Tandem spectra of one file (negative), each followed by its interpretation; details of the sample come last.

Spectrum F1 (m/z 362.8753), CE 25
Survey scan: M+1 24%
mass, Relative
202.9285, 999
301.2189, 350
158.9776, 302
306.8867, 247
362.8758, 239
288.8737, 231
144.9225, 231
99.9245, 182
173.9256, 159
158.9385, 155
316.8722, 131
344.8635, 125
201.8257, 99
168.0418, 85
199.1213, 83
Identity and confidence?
Reads as inorganic or metal-containing ion. Observed at 12.6 min.

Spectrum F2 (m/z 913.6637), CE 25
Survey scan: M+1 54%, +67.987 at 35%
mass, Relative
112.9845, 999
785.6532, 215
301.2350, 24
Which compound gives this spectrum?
Best ion formula, uncertain: C48H95N2NaO10P-. This ion alone may not settle the call. Observed at 12.7 min.
Annotated peaks: 112.9845: C2H2NaO4-

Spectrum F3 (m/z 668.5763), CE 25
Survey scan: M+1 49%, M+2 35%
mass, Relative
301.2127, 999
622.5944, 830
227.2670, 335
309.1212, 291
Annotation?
Best ion formula, uncertain: C41H79ClNO3-. This ion alone may not settle the call. Some main peaks are unassigned, so the spectrum may be mixed. Observed at 12.7 min.

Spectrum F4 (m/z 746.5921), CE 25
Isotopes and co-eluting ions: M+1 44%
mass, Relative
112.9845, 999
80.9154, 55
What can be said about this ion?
Composition C43H81NNaO7-; not identified further. This ion alone may not settle the call. Observed at 12.7 min.

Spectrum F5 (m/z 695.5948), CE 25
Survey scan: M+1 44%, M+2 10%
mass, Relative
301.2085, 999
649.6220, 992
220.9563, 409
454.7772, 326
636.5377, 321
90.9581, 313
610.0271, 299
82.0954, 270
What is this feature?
Reads as inorganic or metal-containing ion. Observed at 12.7 min.

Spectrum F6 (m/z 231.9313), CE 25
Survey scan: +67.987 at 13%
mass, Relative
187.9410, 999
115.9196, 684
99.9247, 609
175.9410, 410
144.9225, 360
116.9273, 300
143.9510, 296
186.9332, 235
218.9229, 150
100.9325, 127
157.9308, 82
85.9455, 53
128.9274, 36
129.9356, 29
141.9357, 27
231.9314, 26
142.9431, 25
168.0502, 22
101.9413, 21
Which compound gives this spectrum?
Reads as inorganic or metal-containing ion. Observed at 12.7 min.

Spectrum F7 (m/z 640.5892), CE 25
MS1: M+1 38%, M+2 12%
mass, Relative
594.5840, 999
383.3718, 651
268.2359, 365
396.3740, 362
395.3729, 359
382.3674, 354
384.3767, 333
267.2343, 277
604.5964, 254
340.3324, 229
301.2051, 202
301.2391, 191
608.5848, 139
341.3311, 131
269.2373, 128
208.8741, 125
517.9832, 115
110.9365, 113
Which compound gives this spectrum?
Composition C39H78NO5-; not identified further. Observed at 12.7 min.

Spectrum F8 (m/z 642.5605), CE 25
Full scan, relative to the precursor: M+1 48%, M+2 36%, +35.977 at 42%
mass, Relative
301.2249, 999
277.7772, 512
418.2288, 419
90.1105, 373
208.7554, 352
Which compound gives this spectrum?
Best ion formula, uncertain: C39H77ClNO3-. This ion alone may not settle the call. Some main peaks are unassigned, so the spectrum may be mixed. Observed at 12.8 min.

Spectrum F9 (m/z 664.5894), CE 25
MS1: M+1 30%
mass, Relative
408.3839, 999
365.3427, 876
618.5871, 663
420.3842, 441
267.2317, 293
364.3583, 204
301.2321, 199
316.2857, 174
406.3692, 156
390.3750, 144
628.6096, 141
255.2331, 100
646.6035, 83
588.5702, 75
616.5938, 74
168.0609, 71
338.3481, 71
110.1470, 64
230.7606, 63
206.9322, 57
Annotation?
Best ion formula, uncertain: C41H78NO5-. Observed at 12.8 min.
Annotated peaks: 255.2331: C16H31O2- | 316.2857: C18H38NO3- | 364.3583: C24H46NO- | 365.3427: C24H45O2- | 406.3692: C26H48NO2- | 408.3839: C26H50NO2- | 420.3842: C27H50NO2-

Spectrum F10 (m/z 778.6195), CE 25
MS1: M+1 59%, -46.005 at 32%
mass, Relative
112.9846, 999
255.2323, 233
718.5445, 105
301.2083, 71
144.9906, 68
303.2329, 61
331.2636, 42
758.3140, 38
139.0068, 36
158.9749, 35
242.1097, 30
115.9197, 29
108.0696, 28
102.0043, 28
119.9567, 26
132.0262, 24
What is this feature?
Best ion formula, uncertain: C44H83F3NO6-. This ion alone may not settle the call. Observed at 12.8 min.
Annotated peaks: 112.9846: C2F3O2- | 255.2323: C16H31O2- | 331.2636: C22H35O2-

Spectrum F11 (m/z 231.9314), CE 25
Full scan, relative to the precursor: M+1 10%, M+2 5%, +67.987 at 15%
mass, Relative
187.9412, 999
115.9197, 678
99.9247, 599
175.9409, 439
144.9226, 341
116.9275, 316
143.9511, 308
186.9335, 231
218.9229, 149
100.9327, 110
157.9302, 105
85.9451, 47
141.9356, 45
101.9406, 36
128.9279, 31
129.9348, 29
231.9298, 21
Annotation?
Reads as inorganic or metal-containing ion. Observed at 12.8 min.

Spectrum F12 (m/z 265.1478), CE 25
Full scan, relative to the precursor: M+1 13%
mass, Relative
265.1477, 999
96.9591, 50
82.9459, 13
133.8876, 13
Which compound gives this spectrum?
Best ion formula, uncertain: C12H25O4S-. Observed at 12.9 min.
Possible structures for C12H26O4S [M-H]- (probability): 0.30 Dodecyl sulfate, CCCCCCCCCCCCOS(=O)(=O)O | 0.70 not listed
Annotated peaks: 96.9591: HO4S- | 265.1477: precursor

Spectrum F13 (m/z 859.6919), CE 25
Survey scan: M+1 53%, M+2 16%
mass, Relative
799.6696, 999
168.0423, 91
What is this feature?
Likely formula C47H95N2O6P ([M+HCOO]-, ion C48H96N2O8P-). Observed at 12.9 min.
Annotated peaks: 168.0423: C4H11NO4P- | 799.6696: C46H92N2O6P-

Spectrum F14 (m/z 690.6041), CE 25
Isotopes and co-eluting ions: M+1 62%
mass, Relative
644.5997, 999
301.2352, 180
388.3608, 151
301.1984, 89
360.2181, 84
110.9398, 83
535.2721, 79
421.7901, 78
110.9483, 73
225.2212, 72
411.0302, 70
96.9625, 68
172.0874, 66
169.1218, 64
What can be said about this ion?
Best ion formula, uncertain: C43H80NO5-. Observed at 12.9 min.
Annotated peaks: 644.5997: C42H78NO3-

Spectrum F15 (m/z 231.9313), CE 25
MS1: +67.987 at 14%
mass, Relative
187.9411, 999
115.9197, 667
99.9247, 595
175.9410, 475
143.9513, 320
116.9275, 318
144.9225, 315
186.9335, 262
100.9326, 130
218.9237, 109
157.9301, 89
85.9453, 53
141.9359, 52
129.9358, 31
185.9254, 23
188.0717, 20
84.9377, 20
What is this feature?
Reads as inorganic or metal-containing ion. Observed at 12.9 min.

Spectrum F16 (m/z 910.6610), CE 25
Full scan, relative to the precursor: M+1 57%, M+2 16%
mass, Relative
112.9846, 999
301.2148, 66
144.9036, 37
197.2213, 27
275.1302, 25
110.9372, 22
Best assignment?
Best ion formula, uncertain: C49H93NNaO12-. This ion alone may not settle the call. Observed at 13.0 min.
Annotated peaks: 112.9846: C2H2NaO4- | 301.2148: C18H30NaO2-

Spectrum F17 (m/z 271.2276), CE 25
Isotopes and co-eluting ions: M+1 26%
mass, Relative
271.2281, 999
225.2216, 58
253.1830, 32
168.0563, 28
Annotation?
Best ion formula, uncertain: C16H31O3-. Observed at 13.0 min.

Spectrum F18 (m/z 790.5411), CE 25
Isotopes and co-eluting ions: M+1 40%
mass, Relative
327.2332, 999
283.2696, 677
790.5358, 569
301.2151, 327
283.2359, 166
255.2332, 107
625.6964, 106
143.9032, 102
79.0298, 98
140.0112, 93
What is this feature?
Composition C45H77NO8P-; not identified further. A better scan would help confirm this. Observed at 13.0 min.

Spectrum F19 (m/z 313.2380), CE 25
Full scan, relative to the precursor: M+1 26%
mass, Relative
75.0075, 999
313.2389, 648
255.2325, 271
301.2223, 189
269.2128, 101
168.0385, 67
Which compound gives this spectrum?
Best ion formula, uncertain: C18H33O4-. Observed at 13.0 min.

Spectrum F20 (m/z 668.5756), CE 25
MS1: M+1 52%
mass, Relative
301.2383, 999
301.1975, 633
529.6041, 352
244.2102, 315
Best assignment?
Best ion formula, uncertain: C41H79ClNO3-. This ion alone may not settle the call. Observed at 13.0 min.

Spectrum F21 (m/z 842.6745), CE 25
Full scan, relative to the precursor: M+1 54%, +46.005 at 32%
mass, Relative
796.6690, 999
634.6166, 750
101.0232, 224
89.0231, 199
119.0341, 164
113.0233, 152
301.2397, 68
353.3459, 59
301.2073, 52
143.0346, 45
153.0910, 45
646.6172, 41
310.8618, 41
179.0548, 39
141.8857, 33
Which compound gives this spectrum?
Composition C48H92NO10-; not identified further. Observed at 13.1 min.

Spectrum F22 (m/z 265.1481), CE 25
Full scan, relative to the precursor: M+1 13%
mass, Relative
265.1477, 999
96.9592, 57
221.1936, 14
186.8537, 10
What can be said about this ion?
Likely Dodecyl sulfate, CCCCCCCCCCCCOS(=O)(=O)O or a close isomer (C12H26O4S, [M-H]-). Likely class: Organic sulfuric acids and derivatives. A better scan would help confirm this. Observed at 13.1 min.
Possible structures for C12H26O4S [M-H]- (probability): 0.85 Dodecyl sulfate, CCCCCCCCCCCCOS(=O)(=O)O | 0.15 not listed
Annotated peaks: 96.9592: HO4S- | 265.1477: precursor

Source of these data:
MS platform: Thermo Q Exactive Plus Orbitrap
Method: negative mode, reversed phase C18
Run type: pooled QC
Sample: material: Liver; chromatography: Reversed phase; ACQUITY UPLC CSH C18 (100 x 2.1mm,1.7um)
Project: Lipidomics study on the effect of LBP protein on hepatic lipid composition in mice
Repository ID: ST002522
